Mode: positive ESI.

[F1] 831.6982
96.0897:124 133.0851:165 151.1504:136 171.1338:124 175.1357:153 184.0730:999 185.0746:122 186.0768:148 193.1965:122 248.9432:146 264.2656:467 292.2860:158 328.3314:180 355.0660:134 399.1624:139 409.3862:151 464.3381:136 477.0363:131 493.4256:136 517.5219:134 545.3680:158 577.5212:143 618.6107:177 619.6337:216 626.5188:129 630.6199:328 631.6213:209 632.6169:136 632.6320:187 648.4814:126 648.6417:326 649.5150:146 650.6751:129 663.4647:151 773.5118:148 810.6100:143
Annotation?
Ion formula probably C47H96N2O7P+. Elutes at 622 s.

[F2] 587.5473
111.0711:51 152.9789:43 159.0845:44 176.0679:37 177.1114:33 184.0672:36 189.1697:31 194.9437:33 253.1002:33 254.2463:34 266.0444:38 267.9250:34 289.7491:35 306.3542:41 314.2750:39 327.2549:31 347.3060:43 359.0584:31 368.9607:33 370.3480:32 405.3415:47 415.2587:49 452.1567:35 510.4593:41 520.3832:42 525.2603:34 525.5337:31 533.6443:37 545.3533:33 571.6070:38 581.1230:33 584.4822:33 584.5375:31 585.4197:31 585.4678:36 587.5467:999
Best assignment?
Ion formula probably C36H72N2NaO2+. Another ion of the same compound would help confirm this. Elutes at 624 s.

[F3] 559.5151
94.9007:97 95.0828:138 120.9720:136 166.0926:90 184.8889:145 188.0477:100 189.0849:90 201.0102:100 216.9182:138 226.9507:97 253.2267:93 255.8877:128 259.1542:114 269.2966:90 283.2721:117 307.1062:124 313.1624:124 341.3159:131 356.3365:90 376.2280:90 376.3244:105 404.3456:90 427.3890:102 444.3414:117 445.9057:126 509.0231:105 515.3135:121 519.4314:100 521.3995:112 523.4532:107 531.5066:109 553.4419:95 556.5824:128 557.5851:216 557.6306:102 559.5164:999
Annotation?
Ion formula probably C34H68N2NaO2+. Another ion of the same compound would help confirm this. Elutes at 625 s.

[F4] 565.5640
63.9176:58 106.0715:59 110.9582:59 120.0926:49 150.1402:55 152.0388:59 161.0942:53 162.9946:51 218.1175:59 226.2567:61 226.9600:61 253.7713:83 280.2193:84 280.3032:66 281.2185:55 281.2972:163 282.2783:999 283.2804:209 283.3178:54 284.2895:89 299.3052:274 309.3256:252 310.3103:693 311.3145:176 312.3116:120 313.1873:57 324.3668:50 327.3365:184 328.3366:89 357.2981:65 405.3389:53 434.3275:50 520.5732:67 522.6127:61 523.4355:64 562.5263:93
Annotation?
[M+H]+ of C36H72N2O2; a weak lead is N-[2-(hexadecanoylamino)ethyl]octadecanamide, CCCCCCCCCCCCCCCCCC(=O)NCCNC(=O)CCCCCCCCCCCCCCC or something close to it. Elutes at 630 s.
Possible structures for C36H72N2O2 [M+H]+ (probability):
N-[2-(hexadecanoylamino)ethyl]octadecanamide, CCCCCCCCCCCCCCCCCC(=O)NCCNC(=O)CCCCCCCCCCCCCCC, p=0.69
none of these, p=0.31

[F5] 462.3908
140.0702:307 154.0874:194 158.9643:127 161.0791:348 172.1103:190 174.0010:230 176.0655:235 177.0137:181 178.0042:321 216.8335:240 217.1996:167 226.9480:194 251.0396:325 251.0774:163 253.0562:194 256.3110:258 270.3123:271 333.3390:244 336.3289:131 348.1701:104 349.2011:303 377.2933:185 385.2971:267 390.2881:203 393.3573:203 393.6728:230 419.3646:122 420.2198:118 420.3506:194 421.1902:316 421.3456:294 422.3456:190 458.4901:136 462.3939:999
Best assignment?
Composition C27H53NNaO3+; not identified further. Another ion of the same compound would help confirm this. Much of the strong signal is not assigned to this ion. Elutes at 630 s.

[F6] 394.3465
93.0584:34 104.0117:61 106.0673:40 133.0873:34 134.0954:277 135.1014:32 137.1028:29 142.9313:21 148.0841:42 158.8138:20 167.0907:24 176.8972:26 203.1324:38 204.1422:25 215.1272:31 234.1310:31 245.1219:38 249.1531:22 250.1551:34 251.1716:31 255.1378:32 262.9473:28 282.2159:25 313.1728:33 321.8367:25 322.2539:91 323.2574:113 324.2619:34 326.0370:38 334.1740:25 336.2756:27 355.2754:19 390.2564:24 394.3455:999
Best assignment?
Assigned ions: 322.2539 C23H32N+, 134.0954 C9H12N+. [M+H]+ of C28H43N; a weak lead is DODPA, CC(C)(C)CC(C)(C)c1ccc(Nc2ccc(C(C)(C)CC(C)(C)C)cc2)cc1 or something close to it. Elutes at 635 s.

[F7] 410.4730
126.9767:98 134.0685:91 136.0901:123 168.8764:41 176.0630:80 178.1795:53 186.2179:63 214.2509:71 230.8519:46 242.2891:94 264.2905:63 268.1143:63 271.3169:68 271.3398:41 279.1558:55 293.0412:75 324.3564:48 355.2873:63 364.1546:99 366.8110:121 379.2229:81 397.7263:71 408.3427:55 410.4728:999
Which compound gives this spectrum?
Ion formula probably C28H60N+. This scan alone may not settle the call. Elutes at 641 s.

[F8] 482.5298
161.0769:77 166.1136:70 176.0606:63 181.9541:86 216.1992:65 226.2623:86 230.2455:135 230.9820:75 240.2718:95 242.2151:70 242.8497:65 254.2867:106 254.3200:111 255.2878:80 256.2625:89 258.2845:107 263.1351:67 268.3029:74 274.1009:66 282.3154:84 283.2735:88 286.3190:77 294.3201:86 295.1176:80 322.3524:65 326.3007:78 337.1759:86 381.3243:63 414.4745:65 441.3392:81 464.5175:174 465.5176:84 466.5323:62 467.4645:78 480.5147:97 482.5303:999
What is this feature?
Composition C32H68NO+; not identified further. This scan alone may not settle the call. Elutes at 647 s.

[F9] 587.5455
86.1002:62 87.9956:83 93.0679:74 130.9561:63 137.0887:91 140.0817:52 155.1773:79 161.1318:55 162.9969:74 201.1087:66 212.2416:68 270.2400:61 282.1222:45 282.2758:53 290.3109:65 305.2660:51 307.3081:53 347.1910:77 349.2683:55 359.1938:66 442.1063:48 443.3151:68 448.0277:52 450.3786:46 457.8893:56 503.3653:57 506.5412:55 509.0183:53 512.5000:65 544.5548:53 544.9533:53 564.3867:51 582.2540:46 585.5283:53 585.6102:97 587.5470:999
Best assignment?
Ion formula probably C36H72N2NaO2+. Another ion of the same compound would help confirm this. Elutes at 655 s.

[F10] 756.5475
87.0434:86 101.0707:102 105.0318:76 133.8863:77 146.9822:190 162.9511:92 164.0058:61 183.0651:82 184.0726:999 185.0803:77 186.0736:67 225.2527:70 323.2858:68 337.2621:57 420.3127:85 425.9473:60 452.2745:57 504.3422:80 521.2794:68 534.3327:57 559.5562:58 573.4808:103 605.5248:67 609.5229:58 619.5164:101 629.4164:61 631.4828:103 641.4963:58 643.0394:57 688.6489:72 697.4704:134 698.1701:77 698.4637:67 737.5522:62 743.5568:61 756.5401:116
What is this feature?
Tentatively the lipid PC 34:3 (C42H78NO8P, [M+H]+). This scan alone may not settle the call. Elutes at 660 s.

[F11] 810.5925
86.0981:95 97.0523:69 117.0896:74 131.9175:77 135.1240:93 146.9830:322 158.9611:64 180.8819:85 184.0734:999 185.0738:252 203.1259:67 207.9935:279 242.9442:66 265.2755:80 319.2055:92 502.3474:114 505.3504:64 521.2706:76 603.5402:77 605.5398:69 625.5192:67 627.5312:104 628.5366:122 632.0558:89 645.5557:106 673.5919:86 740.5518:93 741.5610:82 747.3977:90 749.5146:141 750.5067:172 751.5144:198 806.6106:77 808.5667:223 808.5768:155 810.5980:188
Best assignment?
Likely the lipid PC 38:4 (C46H84NO8P, [M+H]+). This scan alone may not settle the call. Elutes at 664 s.

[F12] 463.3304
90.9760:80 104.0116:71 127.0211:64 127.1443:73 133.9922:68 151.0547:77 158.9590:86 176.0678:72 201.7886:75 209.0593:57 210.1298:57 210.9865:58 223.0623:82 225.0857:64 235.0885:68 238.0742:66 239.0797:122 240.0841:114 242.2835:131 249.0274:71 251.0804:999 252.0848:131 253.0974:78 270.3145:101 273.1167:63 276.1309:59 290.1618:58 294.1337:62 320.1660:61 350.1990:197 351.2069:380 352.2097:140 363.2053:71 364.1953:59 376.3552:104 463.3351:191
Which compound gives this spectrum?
Ion formula probably C30H43N2O2+. Elutes at 671 s.

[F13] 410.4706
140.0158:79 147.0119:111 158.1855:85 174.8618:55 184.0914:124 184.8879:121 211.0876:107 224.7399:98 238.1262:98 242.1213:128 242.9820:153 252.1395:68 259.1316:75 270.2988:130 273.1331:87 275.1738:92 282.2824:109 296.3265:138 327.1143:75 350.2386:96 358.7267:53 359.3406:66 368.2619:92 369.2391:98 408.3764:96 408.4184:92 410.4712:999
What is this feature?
Ion formula probably C28H60N+. This scan alone may not settle the call. Much of the strong signal is not assigned to this ion. Elutes at 671 s.

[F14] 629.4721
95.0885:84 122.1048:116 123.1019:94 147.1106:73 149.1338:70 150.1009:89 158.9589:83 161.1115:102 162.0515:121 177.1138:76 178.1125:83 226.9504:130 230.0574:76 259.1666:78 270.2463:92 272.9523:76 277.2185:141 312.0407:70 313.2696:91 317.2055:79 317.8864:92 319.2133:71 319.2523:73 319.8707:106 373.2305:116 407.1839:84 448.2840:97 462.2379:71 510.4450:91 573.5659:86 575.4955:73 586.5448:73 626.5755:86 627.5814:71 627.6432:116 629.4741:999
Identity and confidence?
Ion formula probably C37H66NaO6+. Another ion of the same compound would help confirm this. Elutes at 673 s.

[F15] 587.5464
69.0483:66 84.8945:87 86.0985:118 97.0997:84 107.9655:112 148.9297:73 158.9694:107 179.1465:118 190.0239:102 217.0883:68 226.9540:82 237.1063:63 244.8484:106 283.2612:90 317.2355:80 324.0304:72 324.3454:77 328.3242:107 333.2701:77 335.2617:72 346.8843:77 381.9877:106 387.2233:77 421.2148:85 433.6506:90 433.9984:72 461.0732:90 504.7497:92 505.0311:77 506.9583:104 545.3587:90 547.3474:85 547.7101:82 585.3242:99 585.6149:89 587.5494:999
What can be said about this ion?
Ion formula probably C36H72N2NaO2+. Another ion of the same compound would help confirm this. Elutes at 677 s.

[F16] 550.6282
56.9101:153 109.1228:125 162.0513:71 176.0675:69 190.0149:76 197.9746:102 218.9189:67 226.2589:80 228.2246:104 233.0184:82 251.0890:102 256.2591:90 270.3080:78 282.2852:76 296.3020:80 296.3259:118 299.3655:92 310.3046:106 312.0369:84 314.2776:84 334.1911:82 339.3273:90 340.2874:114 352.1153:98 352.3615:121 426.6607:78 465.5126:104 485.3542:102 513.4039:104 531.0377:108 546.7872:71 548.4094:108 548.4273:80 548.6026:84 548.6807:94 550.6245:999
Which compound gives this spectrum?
Ion formula probably C38H80N+. Much of the strong signal is not assigned to this ion. Elutes at 683 s.

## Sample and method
Source given for the study: Homo sapiens
Instrument: maXis
Preparation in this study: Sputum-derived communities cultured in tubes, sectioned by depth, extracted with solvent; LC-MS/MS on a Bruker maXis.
Material: sputum culture section
Project: 3D WinCF Tubes
MassIVE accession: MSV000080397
